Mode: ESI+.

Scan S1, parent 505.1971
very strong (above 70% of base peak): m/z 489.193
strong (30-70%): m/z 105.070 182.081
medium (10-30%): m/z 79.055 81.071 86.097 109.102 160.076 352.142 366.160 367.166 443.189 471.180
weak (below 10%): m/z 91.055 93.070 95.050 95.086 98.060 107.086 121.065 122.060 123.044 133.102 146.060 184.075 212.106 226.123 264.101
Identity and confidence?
Likely formula C28H28N2O7 ([M+H]+, ion C28H29N2O7+). This scan alone may not settle the call. Confidence 0.76. Retention time: 662 s.
Annotated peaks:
  m/z 79.055 C6H7+
  m/z 81.071 C6H9+
  m/z 86.097 C5H12N+
  m/z 91.055 C7H7+
  m/z 93.070 C7H9+
  m/z 95.050 C6H7O+
  m/z 95.086 C7H11+
  m/z 98.060 C5H8NO+
  m/z 105.070 C8H9+
  m/z 107.086 C8H11+
  m/z 109.102 C8H13+
  m/z 121.065 C8H9O+
  m/z 122.060 C7H8NO+
  m/z 123.044 C7H7O2+
  m/z 133.102 C10H13+
  m/z 146.060 C9H8NO+
  m/z 160.076 C10H10NO+
  m/z 182.081 C9H12NO3+
  m/z 184.075 C12H10NO+
  m/z 226.123 C15H16NO+
  m/z 352.142 C20H20N2O4+•
  m/z 367.166 C21H23N2O4+

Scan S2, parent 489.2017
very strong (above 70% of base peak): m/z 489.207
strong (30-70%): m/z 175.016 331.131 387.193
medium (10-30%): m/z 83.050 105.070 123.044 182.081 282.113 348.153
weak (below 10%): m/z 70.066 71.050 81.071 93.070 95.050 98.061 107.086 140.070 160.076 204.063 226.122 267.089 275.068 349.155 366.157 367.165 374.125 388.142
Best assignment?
Fragments with one fitting formula: 160.076 C10H10NO+, 123.044 C7H7O2+, 107.086 C8H11+, 105.070 C8H9+, 98.061 C5H8NO+, 95.050 C6H7O+, 93.070 C7H9+, 83.050 C5H7O+, 81.071 C6H9+, 70.066 C4H8N+. Retention time: 664 s.

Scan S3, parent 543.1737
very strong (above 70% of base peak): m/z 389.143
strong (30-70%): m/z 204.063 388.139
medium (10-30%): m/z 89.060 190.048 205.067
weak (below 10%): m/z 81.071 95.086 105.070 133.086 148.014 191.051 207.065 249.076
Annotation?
Fragments with one fitting formula: 133.086 C6H13O3+, 105.070 C8H9+, 89.060 C4H9O2+, 81.071 C6H9+. Retention time: 663 s.

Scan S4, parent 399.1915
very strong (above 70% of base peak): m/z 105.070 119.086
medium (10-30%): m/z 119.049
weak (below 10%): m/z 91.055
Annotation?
Ion formula probably C22H27N2O5+. Confidence 0.77. Retention time: 655 s.
Annotated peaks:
  m/z 91.055 C7H7+
  m/z 105.070 C8H9+
  m/z 119.049 C8H7O+
  m/z 119.086 C9H11+

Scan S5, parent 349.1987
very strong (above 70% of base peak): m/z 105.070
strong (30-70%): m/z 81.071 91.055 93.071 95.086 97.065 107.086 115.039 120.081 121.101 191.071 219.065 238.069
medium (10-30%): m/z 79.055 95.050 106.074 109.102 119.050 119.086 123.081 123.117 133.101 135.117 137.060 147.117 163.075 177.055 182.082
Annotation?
Fragments with one fitting formula: 147.117 C11H15+, 135.117 C10H15+, 133.101 C10H13+, 123.117 C9H15+, 123.081 C8H11O+, 121.101 C9H13+, 120.081 C8H10N+, 119.086 C9H11+, 115.039 C5H7O3+, 109.102 C8H13+, 107.086 C8H11+, 105.070 C8H9+, 97.065 C6H9O+, 95.086 C7H11+, 95.050 C6H7O+, 93.071 C7H9+, 91.055 C7H7+, 81.071 C6H9+, 79.055 C6H7+. Commonly read as 120.081 (phenylalanine immonium), 91.055 (benzyl or tropylium), though other structures fit. Retention time: 653 s.

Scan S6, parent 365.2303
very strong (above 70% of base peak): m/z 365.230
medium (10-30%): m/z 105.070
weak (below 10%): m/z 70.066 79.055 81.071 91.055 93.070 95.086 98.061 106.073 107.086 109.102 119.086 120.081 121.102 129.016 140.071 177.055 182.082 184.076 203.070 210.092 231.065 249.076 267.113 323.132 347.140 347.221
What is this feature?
Losses from the precursor: H2O to 347.221. Fragments with one fitting formula: 140.071 C7H10NO2+, 121.102 C9H13+, 120.081 C8H10N+, 119.086 C9H11+, 109.102 C8H13+, 107.086 C8H11+, 105.070 C8H9+, 98.061 C5H8NO+, 95.086 C7H11+, 93.070 C7H9+, 91.055 C7H7+, 81.071 C6H9+, 79.055 C6H7+. Commonly read as 120.081 (phenylalanine immonium), 91.055 (benzyl or tropylium), though other structures fit. Retention time: 661 s.

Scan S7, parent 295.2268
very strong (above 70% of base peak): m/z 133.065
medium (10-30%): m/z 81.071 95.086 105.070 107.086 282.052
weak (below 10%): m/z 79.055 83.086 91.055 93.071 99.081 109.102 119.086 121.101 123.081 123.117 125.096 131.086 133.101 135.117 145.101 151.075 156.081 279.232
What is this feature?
Likely formula C18H30O3 ([M+H]+, ion C18H31O3+). Confidence 0.88. Retention time: 667 s.
Annotated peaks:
  m/z 79.055 C6H7+
  m/z 81.071 C6H9+
  m/z 83.086 C6H11+
  m/z 91.055 C7H7+
  m/z 93.071 C7H9+
  m/z 95.086 C7H11+
  m/z 99.081 C6H11O+
  m/z 105.070 C8H9+
  m/z 107.086 C8H11+
  m/z 109.102 C8H13+
  m/z 119.086 C9H11+
  m/z 121.101 C9H13+
  m/z 123.081 C8H11O+
  m/z 123.117 C9H15+
  m/z 125.096 C8H13O+
  m/z 131.086 C10H11+
  m/z 133.065 C9H9O+
  m/z 133.101 C10H13+
  m/z 135.117 C10H15+
  m/z 145.101 C11H13+
  m/z 151.075 C9H11O2+

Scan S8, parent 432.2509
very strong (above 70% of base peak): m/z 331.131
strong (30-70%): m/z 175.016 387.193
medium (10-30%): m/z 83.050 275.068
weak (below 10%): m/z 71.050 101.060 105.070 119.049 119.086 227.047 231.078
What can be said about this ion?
Losses from the precursor: C2H7N to 387.193. Fragments with one fitting formula: 105.070 C8H9+, 101.060 C5H9O2+, 83.050 C5H7O+. Tentative formulas, best first: C21H39NO6P+ (score 0.41, explains 96%). Retention time: 665 s.

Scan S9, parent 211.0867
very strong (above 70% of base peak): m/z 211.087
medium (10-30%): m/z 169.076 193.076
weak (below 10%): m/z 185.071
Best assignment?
[M+H]+ of C13H10N2O, probably 1-acetyl beta carboline, CC(=O)c1nccc2c1[nH]c1ccccc12. Confidence 0.74. Retention time: 652 s.
Ranked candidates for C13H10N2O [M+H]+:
  1-acetyl beta carboline, CC(=O)c1nccc2c1[nH]c1ccccc12 (74%)
  1-(9H-pyrido[3,4-b]indol-4-yl)ethanone, CC(=O)c1cncc2[nH]c3ccccc3c12 (5%)
  other (21%)
Annotated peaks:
  m/z 169.076 C11H9N2+ (C2H2O lost)
  m/z 185.071 C11H9N2O+ (C2H2 lost)
  m/z 193.076 C13H9N2+ (H2O lost)
  m/z 211.087 C13H11N2O+ (precursor)

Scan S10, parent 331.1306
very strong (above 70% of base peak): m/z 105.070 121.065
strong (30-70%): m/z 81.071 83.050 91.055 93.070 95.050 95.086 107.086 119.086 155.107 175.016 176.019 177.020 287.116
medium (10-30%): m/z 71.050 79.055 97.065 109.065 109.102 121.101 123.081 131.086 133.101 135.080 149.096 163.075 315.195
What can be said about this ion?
Fragments with one fitting formula: 155.107 C9H15O2+, 149.096 C10H13O+, 135.080 C9H11O+, 133.101 C10H13+, 131.086 C10H11+, 123.081 C8H11O+, 121.101 C9H13+, 121.065 C8H9O+, 119.086 C9H11+, 109.102 C8H13+, 109.065 C7H9O+, 107.086 C8H11+, 105.070 C8H9+, 97.065 C6H9O+, 95.086 C7H11+, 95.050 C6H7O+, 93.070 C7H9+, 91.055 C7H7+, 83.050 C5H7O+, 81.071 C6H9+, 79.055 C6H7+. Commonly read as 91.055 (benzyl or tropylium), though other structures fit. Retention time: 663 s.

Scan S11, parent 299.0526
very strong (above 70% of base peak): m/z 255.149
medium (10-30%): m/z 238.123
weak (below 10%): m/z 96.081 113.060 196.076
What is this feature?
Fragments with one fitting formula: 113.060 C6H9O2+, 96.081 C6H10N+. Retention time: 656 s.

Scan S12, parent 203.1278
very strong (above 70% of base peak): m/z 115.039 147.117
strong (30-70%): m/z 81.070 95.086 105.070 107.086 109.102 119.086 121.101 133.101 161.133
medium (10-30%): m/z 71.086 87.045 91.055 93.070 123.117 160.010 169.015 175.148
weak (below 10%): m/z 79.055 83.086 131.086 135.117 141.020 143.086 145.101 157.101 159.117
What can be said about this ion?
Likely formula C10H18O4 ([M+H]+, ion C10H19O4+). Confidence 0.80. Retention time: 656 s.
Annotated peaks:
  m/z 71.086 C5H11+
  m/z 79.055 C6H7+
  m/z 81.070 C6H9+
  m/z 83.086 C6H11+
  m/z 87.045 C4H7O2+
  m/z 91.055 C7H7+
  m/z 93.070 C7H9+
  m/z 95.086 C7H11+
  m/z 105.070 C8H9+ (C2H10O4 lost)
  m/z 107.086 C8H11+ (C2H8O4 lost)
  m/z 109.102 C8H13+ (C2H6O4 lost)
  m/z 115.039 C5H7O3+ (C5H12O lost)
  m/z 119.086 C9H11+ (CH8O4 lost)
  m/z 121.101 C9H13+ (CH6O4 lost)
  m/z 123.117 C9H15+ (CH4O4 lost)
  m/z 131.086 C10H11+ (H8O4 lost)

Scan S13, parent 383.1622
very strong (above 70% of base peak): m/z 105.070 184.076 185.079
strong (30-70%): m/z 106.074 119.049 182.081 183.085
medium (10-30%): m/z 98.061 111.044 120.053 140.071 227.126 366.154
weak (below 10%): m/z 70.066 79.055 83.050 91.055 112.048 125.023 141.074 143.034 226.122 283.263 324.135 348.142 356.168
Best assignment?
Fragments with one fitting formula: 143.034 C6H7O4+, 140.071 C7H10NO2+, 111.044 C6H7O2+, 105.070 C8H9+, 98.061 C5H8NO+, 83.050 C5H7O+, 79.055 C6H7+. Retention time: 659 s.

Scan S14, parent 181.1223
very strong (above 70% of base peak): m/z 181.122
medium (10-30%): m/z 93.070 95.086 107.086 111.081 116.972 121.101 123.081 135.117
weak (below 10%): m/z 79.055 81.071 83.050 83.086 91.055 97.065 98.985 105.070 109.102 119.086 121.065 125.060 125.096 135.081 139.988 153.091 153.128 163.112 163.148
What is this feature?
Likely formula C11H16O2 ([M+H]+, ion C11H17O2+). Confidence 0.85. Retention time: 664 s.
Annotated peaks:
  m/z 79.055 C6H7+
  m/z 81.071 C6H9+
  m/z 83.050 C5H7O+ (C6H10O lost)
  m/z 83.086 C6H11+ (C5H6O2 lost)
  m/z 91.055 C7H7+ (C4H10O2 lost)
  m/z 93.070 C7H9+ (C4H8O2 lost)
  m/z 95.086 C7H11+ (C4H6O2 lost)
  m/z 97.065 C6H9O+ (C5H8O lost)
  m/z 105.070 C8H9+ (C3H8O2 lost)
  m/z 107.086 C8H11+ (C3H6O2 lost)
  m/z 109.102 C8H13+ (C3H4O2 lost)
  m/z 111.081 C7H11O+ (C4H6O lost)
  m/z 119.086 C9H11+ (C2H6O2 lost)
  m/z 121.065 C8H9O+ (C3H8O lost)
  m/z 121.101 C9H13+ (C2H4O2 lost)
  m/z 123.081 C8H11O+ (C3H6O lost)
  m/z 125.060 C7H9O2+ (C4H8 lost)
  m/z 125.096 C8H13O+ (C3H4O lost)
  m/z 135.081 C9H11O+ (C2H6O lost)
  m/z 135.117 C10H15+ (CH2O2 lost)
  m/z 153.091 C9H13O2+ (C2H4 lost)
  m/z 153.128 C10H17O+ (CO lost)
  m/z 163.112 C11H15O+ (H2O lost)
  m/z 181.122 C11H17O2+ (precursor)

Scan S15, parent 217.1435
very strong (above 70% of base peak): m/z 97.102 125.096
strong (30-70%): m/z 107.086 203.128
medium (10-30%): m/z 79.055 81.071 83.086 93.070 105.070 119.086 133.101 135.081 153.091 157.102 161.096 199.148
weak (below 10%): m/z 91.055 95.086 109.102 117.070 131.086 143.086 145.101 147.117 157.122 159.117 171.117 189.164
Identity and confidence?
Tentatively Dimethyl azelate, COC(=O)CCCCCCCC(=O)OC (C11H20O4, [M+H]+). Confidence 0.68. Retention time: 662 s.
Ranked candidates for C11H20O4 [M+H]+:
  Dimethyl azelate, COC(=O)CCCCCCCC(=O)OC (68%)
  10-Methoxy-10-oxodecanoic acid, COC(=O)CCCCCCCCC(=O)O (4%)
  other (28%)
Annotated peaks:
  m/z 79.055 C6H7+
  m/z 81.071 C6H9+
  m/z 83.086 C6H11+
  m/z 91.055 C7H7+
  m/z 93.070 C7H9+
  m/z 95.086 C7H11+
  m/z 97.102 C7H13+
  m/z 105.070 C8H9+
  m/z 107.086 C8H11+
  m/z 109.102 C8H13+
  m/z 117.070 C9H9+
  m/z 119.086 C9H11+ (C2H10O4 lost)
  m/z 125.096 C8H13O+ (C3H8O3 lost)
  m/z 131.086 C10H11+ (CH10O4 lost)
  m/z 133.101 C10H13+ (CH8O4 lost)
  m/z 135.081 C9H11O+ (C2H10O3 lost)
  m/z 145.101 C11H13+ (H8O4 lost)
  m/z 153.091 C9H13O2+ (C2H8O2 lost)
  m/z 157.122 C9H17O2+ (C2H4O2 lost)
  m/z 203.128 C10H19O4+ (CH2 lost)

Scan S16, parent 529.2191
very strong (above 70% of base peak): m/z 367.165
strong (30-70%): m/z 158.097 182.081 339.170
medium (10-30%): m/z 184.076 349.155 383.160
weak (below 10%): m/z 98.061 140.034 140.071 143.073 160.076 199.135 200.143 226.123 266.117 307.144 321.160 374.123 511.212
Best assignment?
Fragments with one fitting formula: 160.076 C10H10NO+, 158.097 C11H12N+, 140.071 C7H10NO2+, 140.034 C6H6NO3+. Retention time: 668 s.

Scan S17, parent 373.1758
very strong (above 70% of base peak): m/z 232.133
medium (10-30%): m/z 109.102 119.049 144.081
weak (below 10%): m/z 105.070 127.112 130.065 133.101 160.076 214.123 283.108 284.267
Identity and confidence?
Tentative formulas, best first: C20H25N2O5+ (score 0.82, explains 96%). If right, neutral C20H24N2O5, [M+H]+. Under C20H25N2O5+: peaks explained: 283.108 C16H15N2O3+, 232.133 C14H18NO2+, 214.123 C14H16NO+, 160.076 C10H10NO+, 144.081 C10H10N+, 133.101 C10H13+, 130.065 C9H8N+, 127.112 C8H15O+, 119.049 C8H7O+, 109.102 C8H13+, 105.070 C8H9+. Retention time: 652 s.

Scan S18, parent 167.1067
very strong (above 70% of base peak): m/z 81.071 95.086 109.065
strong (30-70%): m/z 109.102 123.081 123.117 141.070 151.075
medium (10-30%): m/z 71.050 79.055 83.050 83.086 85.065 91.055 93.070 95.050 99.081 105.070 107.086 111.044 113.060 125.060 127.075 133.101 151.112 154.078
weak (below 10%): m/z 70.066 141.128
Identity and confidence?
Likely formula C10H14O2 ([M+H]+, ion C10H15O2+). Confidence 0.75. Retention time: 667 s.
Annotated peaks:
  m/z 71.050 C4H7O+ (C6H8O lost)
  m/z 79.055 C6H7+ (C4H8O2 lost)
  m/z 81.071 C6H9+ (C4H6O2 lost)
  m/z 83.050 C5H7O+ (C5H8O lost)
  m/z 83.086 C6H11+ (C4H4O2 lost)
  m/z 85.065 C5H9O+ (C5H6O lost)
  m/z 91.055 C7H7+ (C3H8O2 lost)
  m/z 93.070 C7H9+ (C3H6O2 lost)
  m/z 95.050 C6H7O+ (C4H8O lost)
  m/z 95.086 C7H11+ (C3H4O2 lost)
  m/z 99.081 C6H11O+ (C4H4O lost)
  m/z 105.070 C8H9+ (C2H6O2 lost)
  m/z 107.086 C8H11+ (C2H4O2 lost)
  m/z 109.065 C7H9O+ (C3H6O lost)
  m/z 109.102 C8H13+ (C2H2O2 lost)
  m/z 111.044 C6H7O2+ (C4H8 lost)
  m/z 113.060 C6H9O2+ (C4H6 lost)
  m/z 123.081 C8H11O+ (C2H4O lost)
  m/z 123.117 C9H15+ (CO2 lost)
  m/z 125.060 C7H9O2+ (C3H6 lost)
  m/z 127.075 C7H11O2+ (C3H4 lost)
  m/z 151.075 C9H11O2+ (CH4 lost)

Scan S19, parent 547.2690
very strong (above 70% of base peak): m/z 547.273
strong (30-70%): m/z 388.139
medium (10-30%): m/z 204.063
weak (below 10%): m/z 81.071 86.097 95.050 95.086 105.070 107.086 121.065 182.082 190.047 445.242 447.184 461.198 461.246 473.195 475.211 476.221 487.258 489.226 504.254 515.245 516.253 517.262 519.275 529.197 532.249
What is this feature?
Fragments with one fitting formula: 121.065 C8H9O+, 105.070 C8H9+. Retention time: 658 s.

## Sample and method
Study organism: Streptomyces
Acquired on: Q Exactive
Extract: methanol
Data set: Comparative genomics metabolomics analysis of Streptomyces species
